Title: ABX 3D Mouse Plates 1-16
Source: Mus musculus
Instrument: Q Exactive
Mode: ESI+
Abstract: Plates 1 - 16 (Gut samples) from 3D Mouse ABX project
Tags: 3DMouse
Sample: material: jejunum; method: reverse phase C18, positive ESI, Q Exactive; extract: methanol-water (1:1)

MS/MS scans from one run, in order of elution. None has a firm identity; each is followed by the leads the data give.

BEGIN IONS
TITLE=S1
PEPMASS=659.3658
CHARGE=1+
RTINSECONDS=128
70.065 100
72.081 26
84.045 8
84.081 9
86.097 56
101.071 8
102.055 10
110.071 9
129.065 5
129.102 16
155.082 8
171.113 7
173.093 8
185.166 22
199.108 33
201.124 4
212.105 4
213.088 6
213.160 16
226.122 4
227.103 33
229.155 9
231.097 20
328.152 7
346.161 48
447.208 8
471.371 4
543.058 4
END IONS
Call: Fragments with one fitting formula: 173.093 C7H13N2O3+, 171.113 C8H15N2O2+, 155.082 C7H11N2O2+, 110.071 C5H8N3+, 102.055 C4H8NO2+, 101.071 C4H9N2O+, 86.097 C5H12N+, 84.081 C5H10N+, 84.045 C4H6NO+, 72.081 C4H10N+, 70.065 C4H8N+. Formula: undetermined. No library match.

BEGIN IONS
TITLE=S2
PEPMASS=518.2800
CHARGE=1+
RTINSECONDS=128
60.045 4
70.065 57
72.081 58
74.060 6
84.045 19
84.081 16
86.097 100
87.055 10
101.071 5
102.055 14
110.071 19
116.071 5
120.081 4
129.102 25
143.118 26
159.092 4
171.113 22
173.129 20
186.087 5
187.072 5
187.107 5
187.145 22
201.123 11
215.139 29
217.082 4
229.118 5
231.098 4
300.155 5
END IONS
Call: Fragments with one fitting formula: 173.129 C8H17N2O2+, 143.118 C7H15N2O+, 116.071 C5H10NO2+, 110.071 C5H8N3+, 102.055 C4H8NO2+, 101.071 C4H9N2O+, 87.055 C3H7N2O+, 86.097 C5H12N+, 84.081 C5H10N+, 84.045 C4H6NO+, 74.060 C3H8NO+, 72.081 C4H10N+, 70.065 C4H8N+. Formula: undetermined. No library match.

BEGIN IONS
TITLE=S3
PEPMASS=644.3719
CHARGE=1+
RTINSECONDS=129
63.905 6
70.065 100 C4H8N+
72.081 14 C4H10N+
73.964 5
84.045 11 C4H6NO+
84.081 12 C5H10N+
85.882 5
86.097 66 C5H12N+
102.054 6 C4H8NO2+
110.072 9 C5H8N3+
112.087 7 C5H10N3+
116.071 8 C5H10NO2+
129.102 11
136.062 6 C5H6N5+
136.076 6 C8H10NO+
158.092 7 C6H12N3O2+
175.119 12 C6H15N4O2+
254.150 7 C12H20N3O3+
345.327 6
407.135 7
416.261 13
578.974 8
610.349 7
644.371 8 C27H50N9O9+ (precursor)
END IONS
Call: Ion formula probably C27H50N9O9+. This scan alone may not settle the call. Confidence 0.73.
